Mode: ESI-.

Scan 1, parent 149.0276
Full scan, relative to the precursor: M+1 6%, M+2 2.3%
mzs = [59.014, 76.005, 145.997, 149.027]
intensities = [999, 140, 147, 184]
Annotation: Ion C5H9O3S-, likely [M-H]- of C5H10O3S; structure open. (p = 0.90). RT 92 s. Collision energy 35.
Peak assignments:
- 59.014: C2H3O2- (loss of C3H6OS)
- 149.027: precursor

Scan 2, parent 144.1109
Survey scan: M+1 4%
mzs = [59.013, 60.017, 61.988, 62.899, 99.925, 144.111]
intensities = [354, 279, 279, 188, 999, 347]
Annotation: Tentative composition C8H15O2-. What was isolated is the M+1 isotope of that ion. RT 92 s. Collision energy 35.

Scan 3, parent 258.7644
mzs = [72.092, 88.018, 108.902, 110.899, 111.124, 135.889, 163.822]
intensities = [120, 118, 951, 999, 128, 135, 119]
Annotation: Likely inorganic or metal-containing ion. (p = 0.65). RT 93 s. Collision energy 35.

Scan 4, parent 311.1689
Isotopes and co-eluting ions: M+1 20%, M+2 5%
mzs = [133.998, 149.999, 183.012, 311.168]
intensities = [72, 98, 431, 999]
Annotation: Ion C17H27O3S-, likely [M-H]- of C17H28O3S; structure open. (p = 0.85). RT 93 s. Collision energy 35.
Peak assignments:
- 183.012: C8H7O3S-
- 311.168: precursor
Ranked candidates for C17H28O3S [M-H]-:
- C11-LAS, CCCCCCC(CCCC)c1ccc(S(=O)(=O)O)cc1 (28%)
- 4-undecan-3-ylbenzenesulfonic acid, CCCCCCCCC(CC)c1ccc(S(=O)(=O)O)cc1 (14%)
- 4-undecylbenzenesulfonic acid, CCCCCCCCCCCc1ccc(S(=O)(=O)O)cc1 (6%)
- other (52%)

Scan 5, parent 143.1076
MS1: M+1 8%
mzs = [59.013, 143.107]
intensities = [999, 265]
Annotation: Ion C8H15O2-, likely [M-H]- of C8H16O2; structure open. (p = 0.79). RT 94 s. Collision energy 35.
Peak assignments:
- 59.013: C2H3O2- (loss of C6H12)
- 143.107: precursor
Ranked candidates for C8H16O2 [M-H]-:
- Hexyl acetate, CCCCCCOC(C)=O (9%)
- octanoate, CCCCCCCC(=O)O (9%)
- other (82%)

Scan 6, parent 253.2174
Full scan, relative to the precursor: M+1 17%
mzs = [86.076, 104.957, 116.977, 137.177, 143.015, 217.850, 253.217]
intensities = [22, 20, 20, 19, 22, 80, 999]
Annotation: Tentative composition C16H29O2-. RT 94 s. Collision energy 35.

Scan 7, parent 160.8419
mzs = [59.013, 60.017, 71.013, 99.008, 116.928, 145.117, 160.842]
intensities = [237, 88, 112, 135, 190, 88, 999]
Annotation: Likely inorganic or metal-containing ion. A better scan would help confirm this. (p = 0.78). RT 95 s. Collision energy 35.

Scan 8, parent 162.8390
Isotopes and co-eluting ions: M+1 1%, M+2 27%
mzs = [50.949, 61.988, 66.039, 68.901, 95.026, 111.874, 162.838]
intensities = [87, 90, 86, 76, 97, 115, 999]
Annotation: Likely inorganic or metal-containing ion. (p = 0.65). RT 95 s. Collision energy 35.

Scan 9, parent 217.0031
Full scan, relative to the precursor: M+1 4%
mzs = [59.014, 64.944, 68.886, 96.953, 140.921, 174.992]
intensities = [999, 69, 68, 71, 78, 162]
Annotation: Candidate ion formulas, none certain: C4H11O6P2- 0.34. Losses from the precursor: C2H2O to 174.992. RT 95 s. Collision energy 35.

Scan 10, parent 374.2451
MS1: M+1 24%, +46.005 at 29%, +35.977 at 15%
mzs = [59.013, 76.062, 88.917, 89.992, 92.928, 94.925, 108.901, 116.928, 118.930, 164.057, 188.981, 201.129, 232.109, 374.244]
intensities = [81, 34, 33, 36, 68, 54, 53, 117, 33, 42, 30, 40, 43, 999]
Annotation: Tentative composition C21H32N3O3-. A better scan would help confirm this. RT 95 s. Collision energy 35.

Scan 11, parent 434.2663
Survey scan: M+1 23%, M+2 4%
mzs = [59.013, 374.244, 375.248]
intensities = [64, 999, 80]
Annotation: Ion C23H36N3O5-, likely [M+CH3COO]- of C21H33N3O3; structure open. Class: Benzene and substituted derivatives. (p = 0.78). RT 95 s. Collision energy 35.
Peak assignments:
- 59.013: C2H3O2-
- 374.244: C21H32N3O3- (loss of C2H4O2)
Ranked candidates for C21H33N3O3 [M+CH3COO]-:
- CC(C)(C)C(=O)Nc1cc(NC(=O)C(C)(C)C)cc(NC(=O)C(C)(C)C)c1 (31%)
- N-[3,5-bis(3-methylbutanoylamino)phenyl]-3-methylbutanamide, CC(C)CC(=O)Nc1cc(NC(=O)CC(C)C)cc(NC(=O)CC(C)C)c1 (4%)
- other (65%)

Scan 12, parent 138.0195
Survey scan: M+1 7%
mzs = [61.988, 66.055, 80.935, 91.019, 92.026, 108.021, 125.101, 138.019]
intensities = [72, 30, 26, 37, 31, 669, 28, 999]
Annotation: Composition C6H4NO3-; not identified further. RT 95 s. Collision energy 35.

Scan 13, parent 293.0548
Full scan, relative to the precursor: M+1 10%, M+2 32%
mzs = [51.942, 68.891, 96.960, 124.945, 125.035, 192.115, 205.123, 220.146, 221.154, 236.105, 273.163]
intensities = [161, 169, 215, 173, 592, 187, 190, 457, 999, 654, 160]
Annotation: Tentative composition C10H14ClN2O6-. A better scan would help confirm this. Some main peaks are unassigned, so the spectrum may be mixed. RT 96 s. Collision energy 35.

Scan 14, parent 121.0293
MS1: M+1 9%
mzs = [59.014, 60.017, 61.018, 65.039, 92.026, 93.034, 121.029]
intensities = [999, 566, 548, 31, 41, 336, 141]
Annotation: Ion C7H5O2-, likely [M-H]- of C7H6O2; structure open. RT 97 s. Collision energy 35.

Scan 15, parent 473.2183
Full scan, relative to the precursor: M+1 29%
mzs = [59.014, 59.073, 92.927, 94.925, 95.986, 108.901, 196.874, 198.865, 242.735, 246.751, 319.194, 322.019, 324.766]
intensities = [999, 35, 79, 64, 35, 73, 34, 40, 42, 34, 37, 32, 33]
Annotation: Tentative composition C26H33O8-. A better scan would help confirm this. (p = 0.71). RT 97 s. Collision energy 35.
Peak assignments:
- 59.014: C2H3O2-

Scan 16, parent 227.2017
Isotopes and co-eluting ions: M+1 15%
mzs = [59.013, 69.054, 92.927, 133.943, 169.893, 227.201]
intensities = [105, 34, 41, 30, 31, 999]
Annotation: Ion C14H27O2-, likely [M-H]- of C14H28O2; structure open. RT 97 s. Collision energy 35.

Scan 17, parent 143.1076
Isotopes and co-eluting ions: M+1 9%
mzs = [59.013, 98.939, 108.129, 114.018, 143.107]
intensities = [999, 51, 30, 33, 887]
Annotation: Ion C8H15O2-, likely [M-H]- of C8H16O2; structure open. (p = 0.88). RT 99 s. Collision energy 35.
Peak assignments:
- 59.013: C2H3O2- (loss of C6H12)
- 143.107: precursor
Ranked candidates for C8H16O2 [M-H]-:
- Hexyl acetate, CCCCCCOC(C)=O (25%)
- other (75%)

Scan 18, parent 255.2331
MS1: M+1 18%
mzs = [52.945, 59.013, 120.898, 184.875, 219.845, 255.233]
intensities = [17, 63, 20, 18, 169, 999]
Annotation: Ion C16H31O2-, likely [M-H]- of C16H32O2; structure open. RT 100 s. Collision energy 35.

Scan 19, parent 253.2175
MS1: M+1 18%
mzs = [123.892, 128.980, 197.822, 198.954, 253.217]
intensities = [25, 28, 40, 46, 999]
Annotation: Tentative composition C16H29O2-. RT 100 s. Collision energy 35.

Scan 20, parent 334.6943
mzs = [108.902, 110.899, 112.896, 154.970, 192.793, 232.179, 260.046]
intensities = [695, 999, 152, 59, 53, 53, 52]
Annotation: Likely inorganic or metal-containing ion. (p = 0.80). RT 100 s. Collision energy 35.

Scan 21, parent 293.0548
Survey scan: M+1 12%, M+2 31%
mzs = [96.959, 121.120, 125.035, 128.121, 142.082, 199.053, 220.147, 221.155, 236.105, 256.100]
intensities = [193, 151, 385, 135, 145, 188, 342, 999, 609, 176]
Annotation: Tentative composition C10H14ClN2O6-. A better scan would help confirm this. Some main peaks are unassigned, so the spectrum may be mixed. RT 101 s. Collision energy 35.

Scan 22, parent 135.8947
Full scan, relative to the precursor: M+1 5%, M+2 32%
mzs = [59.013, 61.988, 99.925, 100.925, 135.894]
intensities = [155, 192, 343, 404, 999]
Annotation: Likely inorganic or metal-containing ion. A better scan would help confirm this. (p = 0.78). RT 102 s. Collision energy 35.

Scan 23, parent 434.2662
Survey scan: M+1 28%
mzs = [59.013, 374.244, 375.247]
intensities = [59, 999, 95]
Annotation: Ion C23H36N3O5-, likely [M+CH3COO]- of C21H33N3O3; structure open. (p = 0.78). RT 102 s. Collision energy 35.
Peak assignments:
- 59.013: C2H3O2-
- 374.244: C21H32N3O3- (loss of C2H4O2)
Ranked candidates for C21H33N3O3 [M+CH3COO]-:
- CC(C)(C)C(=O)Nc1cc(NC(=O)C(C)(C)C)cc(NC(=O)C(C)(C)C)c1 (31%)
- N-[3,5-bis(3-methylbutanoylamino)phenyl]-3-methylbutanamide, CC(C)CC(=O)Nc1cc(NC(=O)CC(C)C)cc(NC(=O)CC(C)C)c1 (4%)
- other (65%)

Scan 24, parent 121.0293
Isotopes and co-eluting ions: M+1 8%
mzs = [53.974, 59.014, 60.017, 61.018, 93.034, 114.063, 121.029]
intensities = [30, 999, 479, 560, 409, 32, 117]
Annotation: Ion C7H5O2-, likely [M-H]- of C7H6O2; structure open. RT 102 s. Collision energy 35.

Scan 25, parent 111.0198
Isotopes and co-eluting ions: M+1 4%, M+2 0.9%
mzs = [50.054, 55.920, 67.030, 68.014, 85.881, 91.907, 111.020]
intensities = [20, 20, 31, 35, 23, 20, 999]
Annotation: Composition C4H3N2O2-; not identified further. RT 102 s. Collision energy 35.

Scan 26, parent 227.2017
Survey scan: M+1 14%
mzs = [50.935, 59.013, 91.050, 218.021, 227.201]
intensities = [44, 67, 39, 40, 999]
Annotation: Composition C14H27O2-; not identified further. RT 103 s. Collision energy 35.

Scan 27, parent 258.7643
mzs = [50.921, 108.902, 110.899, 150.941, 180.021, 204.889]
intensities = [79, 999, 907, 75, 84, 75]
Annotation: Likely inorganic or metal-containing ion. (p = 0.65). RT 103 s. Collision energy 35.

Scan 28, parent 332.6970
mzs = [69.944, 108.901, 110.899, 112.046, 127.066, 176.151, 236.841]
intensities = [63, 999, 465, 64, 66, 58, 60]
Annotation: Likely inorganic or metal-containing ion. (p = 0.65) The spectrum may be mixed. RT 103 s. Collision energy 35.

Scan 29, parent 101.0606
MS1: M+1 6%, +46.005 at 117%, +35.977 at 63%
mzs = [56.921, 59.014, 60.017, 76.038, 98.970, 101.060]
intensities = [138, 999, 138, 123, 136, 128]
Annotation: Ion C5H9O2-, likely [M-H]- of C5H10O2; structure open. (p = 0.87). RT 104 s. Collision energy 35.
Peak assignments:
- 59.014: C2H3O2- (loss of C3H6)
- 101.060: precursor

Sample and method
Organism: Vibrio cholerae
MS platform: Thermo Fusion Orbitrap
Study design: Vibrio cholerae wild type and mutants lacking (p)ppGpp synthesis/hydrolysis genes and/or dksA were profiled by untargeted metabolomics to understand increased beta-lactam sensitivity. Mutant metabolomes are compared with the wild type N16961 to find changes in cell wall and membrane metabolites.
Material: bacterial cells
Method: hilic neg
Strain: N16961 background
Sample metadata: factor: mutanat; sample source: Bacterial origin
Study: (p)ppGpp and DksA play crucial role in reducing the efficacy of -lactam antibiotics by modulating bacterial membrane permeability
